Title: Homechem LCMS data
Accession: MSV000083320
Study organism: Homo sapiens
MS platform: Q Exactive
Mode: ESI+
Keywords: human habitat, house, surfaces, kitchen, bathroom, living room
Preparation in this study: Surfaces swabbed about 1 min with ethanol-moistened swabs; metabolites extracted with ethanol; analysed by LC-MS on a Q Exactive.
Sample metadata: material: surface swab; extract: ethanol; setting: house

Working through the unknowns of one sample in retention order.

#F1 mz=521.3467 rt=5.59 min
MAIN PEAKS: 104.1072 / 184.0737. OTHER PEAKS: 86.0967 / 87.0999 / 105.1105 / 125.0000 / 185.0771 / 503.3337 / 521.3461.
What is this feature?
Low-mass fragments fit 104.1072 C5H14NO+, 86.0967 C5H12N+.

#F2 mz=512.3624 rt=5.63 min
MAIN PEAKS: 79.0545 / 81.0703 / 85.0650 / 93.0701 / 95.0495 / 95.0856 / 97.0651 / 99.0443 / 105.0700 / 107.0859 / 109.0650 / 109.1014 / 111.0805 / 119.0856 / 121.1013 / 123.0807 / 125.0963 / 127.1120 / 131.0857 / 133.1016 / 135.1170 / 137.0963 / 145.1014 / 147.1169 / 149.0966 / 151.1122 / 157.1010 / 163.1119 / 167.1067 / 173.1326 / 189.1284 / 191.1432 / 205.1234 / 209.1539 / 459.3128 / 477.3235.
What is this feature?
Candidate ion formulas, none certain: C25H54NO7S+, score 0.15. Mass differences fit H2O + NH3 to 477.3235. Low-mass fragments fit 173.1326 C13H17+, 163.1119 C11H15O+, 157.1010 C12H13+, 151.1122 C10H15O+, 147.1169 C11H15+, 137.0963 C9H13O+, 135.1170 C10H15+, 131.0857 C10H11+, 127.1120 C8H15O+, 119.0856 C9H11+, 111.0805 C7H11O+, 109.1014 C8H13+, 109.0650 C7H9O+, 107.0859 C8H11+, 105.0700 C8H9+, 99.0443 C5H7O2+, 97.0651 C6H9O+, 95.0856 C7H11+, 95.0495 C6H7O+, 93.0701 C7H9+, 85.0650 C5H9O+, 81.0703 C6H9+, 79.0545 C6H7+.

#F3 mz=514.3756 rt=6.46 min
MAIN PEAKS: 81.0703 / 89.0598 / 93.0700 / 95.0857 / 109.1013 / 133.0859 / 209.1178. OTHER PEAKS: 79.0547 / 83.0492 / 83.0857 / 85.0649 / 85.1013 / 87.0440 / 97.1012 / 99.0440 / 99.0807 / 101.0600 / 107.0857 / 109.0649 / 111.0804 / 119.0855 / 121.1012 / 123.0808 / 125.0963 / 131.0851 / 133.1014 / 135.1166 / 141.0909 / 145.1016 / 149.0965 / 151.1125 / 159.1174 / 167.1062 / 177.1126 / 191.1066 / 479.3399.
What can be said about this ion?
Ion formula probably C28H52NO7+.
Possible structures for C28H48O7 [M+NH4]+ (probability): Pladienolide, CCC(O)C(C)C1OC1CC(C)C=CC=C(C)C1OC(=O)CC(O)CCC(C)(O)C(O)CCC1C, p=0.14 | none of these, p=0.86
Annotated peaks: 79.0547: C6H7+ | 81.0703: C6H9+ | 83.0492: C5H7O+ | 83.0857: C6H11+ | 85.0649: C5H9O+ | 85.1013: C6H13+ | 87.0440: C4H7O2+ | 93.0700: C7H9+ | 95.0857: C7H11+ | 97.1012: C7H13+ | 99.0440: C5H7O2+ | 99.0807: C6H11O+ | 101.0600: C5H9O2+ | 107.0857: C8H11+ | 109.0649: C7H9O+ | 109.1013: C8H13+ | 111.0804: C7H11O+ | 119.0855: C9H11+ | 131.0851: C10H11+ | 135.1166: C10H15+ | 141.0909: C8H13O2+ | 151.1125: C10H15O+ | 159.1174: C12H15+ | 167.1062: C10H15O2+ | 191.1066: C12H15O2+ | 209.1178: C12H17O3+

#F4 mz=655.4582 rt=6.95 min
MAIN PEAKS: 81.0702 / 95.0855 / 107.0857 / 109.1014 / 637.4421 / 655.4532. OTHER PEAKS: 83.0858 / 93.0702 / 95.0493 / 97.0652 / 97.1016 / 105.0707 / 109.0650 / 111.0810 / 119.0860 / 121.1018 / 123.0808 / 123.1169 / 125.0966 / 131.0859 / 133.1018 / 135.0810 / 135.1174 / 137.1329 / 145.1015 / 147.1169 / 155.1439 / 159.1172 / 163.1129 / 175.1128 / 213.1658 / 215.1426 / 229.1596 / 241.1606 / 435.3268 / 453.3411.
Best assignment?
Candidate ion formulas, none certain: C40H63O7+, score 0.82. If right, neutral C40H62O7, [M+H]+. Under C40H63O7+: main product ions: 435.3268 C30H43O2+, 229.1596 C16H21O+, 215.1426 C15H19O+, 175.1128 C12H15O+, 163.1129 C11H15O+, 159.1172 C12H15+, 155.1439 C10H19O+, 147.1169 C11H15+, 137.1329 C10H17+, 135.1174 C10H15+, 131.0859 C10H11+, 123.1169 C9H15+, 119.0860 C9H11+, 111.0810 C7H11O+, 109.1014 C8H13+, 109.0650 C7H9O+, 107.0857 C8H11+, 105.0707 C8H9+, 97.1016 C7H13+, 97.0652 C6H9O+, 95.0855 C7H11+, 95.0493 C6H7O+, 93.0702 C7H9+, 83.0858 C6H11+, 81.0702 C6H9+.

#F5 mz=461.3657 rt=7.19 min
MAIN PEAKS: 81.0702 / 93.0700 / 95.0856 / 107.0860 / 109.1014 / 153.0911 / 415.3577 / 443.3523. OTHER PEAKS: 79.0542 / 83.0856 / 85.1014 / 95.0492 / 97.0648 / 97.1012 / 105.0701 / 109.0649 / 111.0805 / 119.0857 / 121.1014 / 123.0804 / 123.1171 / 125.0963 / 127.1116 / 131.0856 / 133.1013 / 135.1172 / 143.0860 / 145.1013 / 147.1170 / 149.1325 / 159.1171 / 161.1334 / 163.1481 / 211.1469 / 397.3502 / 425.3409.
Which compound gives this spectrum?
C29H49O4+; most likely C29H48O4 as [M+H]+. No structure assigned. This scan alone may not settle the call.
Annotated peaks: 79.0542: C6H7+ | 81.0702: C6H9+ | 83.0856: C6H11+ | 85.1014: C6H13+ | 93.0700: C7H9+ | 95.0492: C6H7O+ | 95.0856: C7H11+ | 97.0648: C6H9O+ | 97.1012: C7H13+ | 105.0701: C8H9+ | 107.0860: C8H11+ | 109.0649: C7H9O+ | 109.1014: C8H13+ | 111.0805: C7H11O+ | 119.0857: C9H11+ | 123.1171: C9H15+ | 127.1116: C8H15O+ | 131.0856: C10H11+ | 135.1172: C10H15+ | 143.0860: C11H11+ | 147.1170: C11H15+ | 149.1325: C11H17+ | 153.0911: C9H13O2+ | 159.1171: C12H15+ | 161.1334: C12H17+ | 163.1481: C12H19+ | 415.3577: C28H47O2+ (loss of CH2O2) | 425.3409: C29H45O2+ (loss of 2 H2O) | 443.3523: C29H47O3+ (loss of H2O)

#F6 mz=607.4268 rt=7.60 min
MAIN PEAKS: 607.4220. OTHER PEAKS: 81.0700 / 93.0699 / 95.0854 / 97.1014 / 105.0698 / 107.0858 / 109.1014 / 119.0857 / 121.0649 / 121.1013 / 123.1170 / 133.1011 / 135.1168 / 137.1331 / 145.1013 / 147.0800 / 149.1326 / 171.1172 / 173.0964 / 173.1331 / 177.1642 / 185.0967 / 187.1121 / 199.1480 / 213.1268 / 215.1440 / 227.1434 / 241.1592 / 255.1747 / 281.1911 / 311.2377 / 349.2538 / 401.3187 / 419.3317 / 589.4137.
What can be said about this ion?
Candidate ion formulas, none certain: C41H55N2O2+, score 0.37. Low-mass fragments fit 173.1331 C13H17+, 171.1172 C13H15+, 149.1326 C11H17+, 137.1331 C10H17+, 135.1168 C10H15+, 123.1170 C9H15+, 121.0649 C8H9O+, 119.0857 C9H11+, 109.1014 C8H13+, 107.0858 C8H11+, 105.0698 C8H9+, 97.1014 C7H13+, 95.0854 C7H11+, 93.0699 C7H9+, 81.0700 C6H9+.
